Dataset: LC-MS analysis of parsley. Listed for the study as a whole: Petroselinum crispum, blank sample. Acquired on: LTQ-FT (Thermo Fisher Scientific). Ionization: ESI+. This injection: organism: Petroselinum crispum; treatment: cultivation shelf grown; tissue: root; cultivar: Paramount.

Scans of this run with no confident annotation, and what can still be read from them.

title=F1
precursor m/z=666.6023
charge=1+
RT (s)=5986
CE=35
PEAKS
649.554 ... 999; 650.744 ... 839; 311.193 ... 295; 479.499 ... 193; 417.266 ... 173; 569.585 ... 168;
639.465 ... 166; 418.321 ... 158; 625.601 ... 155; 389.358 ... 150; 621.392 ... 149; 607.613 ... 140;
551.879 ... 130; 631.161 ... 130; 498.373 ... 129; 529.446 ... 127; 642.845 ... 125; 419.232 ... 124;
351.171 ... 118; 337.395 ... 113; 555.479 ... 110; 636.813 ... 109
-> Best ion formula, uncertain: C41H80NO5+. A better scan would help confirm this. Some main peaks are unassigned, so the spectrum may be mixed.

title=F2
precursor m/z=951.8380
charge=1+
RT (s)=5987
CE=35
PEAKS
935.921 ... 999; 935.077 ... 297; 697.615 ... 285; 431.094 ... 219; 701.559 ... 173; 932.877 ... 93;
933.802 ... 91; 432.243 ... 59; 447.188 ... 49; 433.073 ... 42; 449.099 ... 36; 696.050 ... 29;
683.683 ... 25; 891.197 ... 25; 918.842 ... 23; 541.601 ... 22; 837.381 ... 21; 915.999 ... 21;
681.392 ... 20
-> Best ion formula, uncertain: C62H111O6+. Some main peaks are unassigned, so the spectrum may be mixed.

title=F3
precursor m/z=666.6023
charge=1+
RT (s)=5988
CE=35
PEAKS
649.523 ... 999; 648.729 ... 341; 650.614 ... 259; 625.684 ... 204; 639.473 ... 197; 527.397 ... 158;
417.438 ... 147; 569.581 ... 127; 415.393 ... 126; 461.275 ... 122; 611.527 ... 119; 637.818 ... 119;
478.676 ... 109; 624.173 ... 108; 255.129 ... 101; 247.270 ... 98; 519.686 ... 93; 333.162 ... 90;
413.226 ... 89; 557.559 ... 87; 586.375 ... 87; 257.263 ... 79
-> Best ion formula, uncertain: C41H80NO5+. A better scan would help confirm this. Some main peaks are unassigned, so the spectrum may be mixed.

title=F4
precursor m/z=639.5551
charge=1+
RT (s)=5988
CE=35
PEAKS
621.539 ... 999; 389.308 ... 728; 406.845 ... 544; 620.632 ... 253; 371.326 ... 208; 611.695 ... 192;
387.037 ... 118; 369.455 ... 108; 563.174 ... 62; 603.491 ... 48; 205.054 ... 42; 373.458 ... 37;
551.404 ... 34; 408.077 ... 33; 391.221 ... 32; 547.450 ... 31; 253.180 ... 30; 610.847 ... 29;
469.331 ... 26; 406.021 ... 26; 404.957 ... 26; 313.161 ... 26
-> Best ion formula, uncertain: C39H75O6+. Some main peaks are unassigned, so the spectrum may be mixed.

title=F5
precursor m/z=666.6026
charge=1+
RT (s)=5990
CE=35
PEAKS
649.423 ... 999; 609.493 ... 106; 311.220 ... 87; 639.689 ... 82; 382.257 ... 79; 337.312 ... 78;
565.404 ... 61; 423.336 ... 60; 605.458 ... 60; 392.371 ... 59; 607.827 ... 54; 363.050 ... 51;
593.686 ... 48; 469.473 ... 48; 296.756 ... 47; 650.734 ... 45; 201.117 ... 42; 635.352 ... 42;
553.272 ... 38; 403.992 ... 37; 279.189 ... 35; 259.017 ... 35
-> Best ion formula, uncertain: C41H80NO5+. A better scan would help confirm this. Some main peaks are unassigned, so the spectrum may be mixed.

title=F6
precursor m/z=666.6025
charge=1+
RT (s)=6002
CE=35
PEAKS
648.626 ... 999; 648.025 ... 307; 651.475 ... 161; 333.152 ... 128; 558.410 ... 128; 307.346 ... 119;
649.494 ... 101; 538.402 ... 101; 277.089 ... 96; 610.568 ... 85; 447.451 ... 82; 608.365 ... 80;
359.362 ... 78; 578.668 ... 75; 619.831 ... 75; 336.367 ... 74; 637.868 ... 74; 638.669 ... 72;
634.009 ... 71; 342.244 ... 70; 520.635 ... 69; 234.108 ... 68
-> Best ion formula, uncertain: C41H80NO5+. A better scan would help confirm this. Some main peaks are unassigned, so the spectrum may be mixed.

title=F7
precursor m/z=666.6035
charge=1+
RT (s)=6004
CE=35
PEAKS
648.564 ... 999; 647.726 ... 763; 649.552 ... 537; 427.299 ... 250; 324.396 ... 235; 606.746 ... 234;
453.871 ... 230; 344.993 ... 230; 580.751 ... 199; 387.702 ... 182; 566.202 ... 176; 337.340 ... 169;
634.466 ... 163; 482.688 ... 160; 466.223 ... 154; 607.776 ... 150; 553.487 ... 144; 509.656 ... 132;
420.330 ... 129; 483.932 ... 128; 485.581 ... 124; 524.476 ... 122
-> Best ion formula, uncertain: C41H80NO5+. A better scan would help confirm this. Some main peaks are unassigned, so the spectrum may be mixed.

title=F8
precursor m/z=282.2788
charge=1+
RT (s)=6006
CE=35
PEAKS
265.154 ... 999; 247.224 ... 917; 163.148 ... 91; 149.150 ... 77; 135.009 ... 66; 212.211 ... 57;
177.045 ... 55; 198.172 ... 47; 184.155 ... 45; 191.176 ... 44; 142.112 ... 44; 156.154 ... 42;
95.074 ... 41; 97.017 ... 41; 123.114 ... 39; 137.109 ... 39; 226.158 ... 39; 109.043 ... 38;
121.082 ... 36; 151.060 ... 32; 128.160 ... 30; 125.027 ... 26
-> Best ion formula, uncertain: C18H36NO+. Some main peaks are unassigned, so the spectrum may be mixed.

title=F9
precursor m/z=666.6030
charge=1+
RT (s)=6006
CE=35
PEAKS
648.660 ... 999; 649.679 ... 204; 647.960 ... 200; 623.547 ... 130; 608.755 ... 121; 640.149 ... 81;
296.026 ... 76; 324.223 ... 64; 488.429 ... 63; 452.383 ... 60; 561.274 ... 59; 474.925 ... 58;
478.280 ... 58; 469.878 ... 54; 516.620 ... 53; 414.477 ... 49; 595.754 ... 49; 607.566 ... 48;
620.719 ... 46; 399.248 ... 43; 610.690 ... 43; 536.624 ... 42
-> Best ion formula, uncertain: C41H80NO5+. A better scan would help confirm this. Some main peaks are unassigned, so the spectrum may be mixed.

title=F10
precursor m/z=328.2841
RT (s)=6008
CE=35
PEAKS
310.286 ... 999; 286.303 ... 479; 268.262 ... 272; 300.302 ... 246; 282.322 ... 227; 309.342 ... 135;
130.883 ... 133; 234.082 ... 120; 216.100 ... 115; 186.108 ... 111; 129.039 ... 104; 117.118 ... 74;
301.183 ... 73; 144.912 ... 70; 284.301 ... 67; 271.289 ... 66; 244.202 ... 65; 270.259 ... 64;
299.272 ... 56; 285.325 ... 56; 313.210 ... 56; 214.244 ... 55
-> Best ion formula, uncertain: C19H38NO3+. Some main peaks are unassigned, so the spectrum may be mixed. The spectrum may be mixed.

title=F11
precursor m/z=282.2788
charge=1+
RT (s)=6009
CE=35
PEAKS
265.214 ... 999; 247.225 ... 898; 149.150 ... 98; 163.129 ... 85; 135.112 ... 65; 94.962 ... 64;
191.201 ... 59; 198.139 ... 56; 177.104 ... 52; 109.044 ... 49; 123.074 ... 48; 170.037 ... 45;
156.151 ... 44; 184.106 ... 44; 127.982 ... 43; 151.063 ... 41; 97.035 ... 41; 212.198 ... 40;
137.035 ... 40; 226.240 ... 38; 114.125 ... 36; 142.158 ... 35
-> Best ion formula, uncertain: C18H36NO+. A better scan would help confirm this. Some main peaks are unassigned, so the spectrum may be mixed.

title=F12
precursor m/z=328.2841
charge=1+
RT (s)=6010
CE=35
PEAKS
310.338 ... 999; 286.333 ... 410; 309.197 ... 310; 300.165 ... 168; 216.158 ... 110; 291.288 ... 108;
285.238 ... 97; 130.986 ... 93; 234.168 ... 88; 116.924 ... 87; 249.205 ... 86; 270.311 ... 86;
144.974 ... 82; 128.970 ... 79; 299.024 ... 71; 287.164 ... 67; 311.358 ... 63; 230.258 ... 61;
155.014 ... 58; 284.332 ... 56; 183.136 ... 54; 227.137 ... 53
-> Composition C19H38NO3+; not identified further. A better scan would help confirm this. Some main peaks are unassigned, so the spectrum may be mixed.

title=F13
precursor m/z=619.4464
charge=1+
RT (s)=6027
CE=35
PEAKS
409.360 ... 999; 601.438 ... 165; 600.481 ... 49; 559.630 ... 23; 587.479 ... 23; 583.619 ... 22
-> Tentative formulas, best first: C37H64O5P+ (50% of fragment height). Precursor loses H2O to 601.438.

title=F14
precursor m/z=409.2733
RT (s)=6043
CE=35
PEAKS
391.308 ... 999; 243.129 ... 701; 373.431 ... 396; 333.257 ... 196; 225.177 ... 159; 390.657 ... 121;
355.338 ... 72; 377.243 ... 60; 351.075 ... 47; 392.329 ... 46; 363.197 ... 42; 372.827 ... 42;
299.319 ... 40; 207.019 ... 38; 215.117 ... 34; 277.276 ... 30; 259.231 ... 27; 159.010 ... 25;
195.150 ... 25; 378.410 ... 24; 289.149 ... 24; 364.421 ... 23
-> Best ion formula, uncertain: C27H37O3+. A better scan would help confirm this. Some main peaks are unassigned, so the spectrum may be mixed.

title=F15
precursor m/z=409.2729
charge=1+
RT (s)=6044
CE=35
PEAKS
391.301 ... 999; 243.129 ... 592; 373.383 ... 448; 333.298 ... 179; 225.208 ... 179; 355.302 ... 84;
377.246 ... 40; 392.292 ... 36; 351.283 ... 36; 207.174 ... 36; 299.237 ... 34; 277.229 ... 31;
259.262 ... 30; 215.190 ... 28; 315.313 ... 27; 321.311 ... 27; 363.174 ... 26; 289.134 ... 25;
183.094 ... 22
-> Best ion formula, uncertain: C27H37O3+. A better scan would help confirm this. Some main peaks are unassigned, so the spectrum may be mixed.
